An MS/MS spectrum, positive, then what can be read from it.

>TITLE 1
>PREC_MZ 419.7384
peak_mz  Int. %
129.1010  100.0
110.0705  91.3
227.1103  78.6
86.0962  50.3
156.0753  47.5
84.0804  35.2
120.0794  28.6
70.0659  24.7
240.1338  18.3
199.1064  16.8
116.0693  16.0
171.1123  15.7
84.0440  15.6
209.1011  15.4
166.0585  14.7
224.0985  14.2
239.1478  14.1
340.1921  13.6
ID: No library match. Formula: undetermined. By mass alone: 116.0693 C5H10NO2+, 86.0962 C5H12N+, 84.0804 C5H10N+, 84.0440 C4H6NO+, 70.0659 C4H8N+. It comes off at 200 s.

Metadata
Source given for the study: food metagenome
Acquired on: maXis
Preparation in this study: Standard ethanol extraction; C18 reversed-phase UHPLC; Bruker maXis Impact Q-TOF, positive polarity data-dependent MS/MS.
Sample metadata: extract: ethanol; material: spiced, cooked chicken in chicken biryani; method: C18 RP-UHPLC, positive polarity, Bruker maXis Impact
Data set: GFOP - Food - Plate5 meat
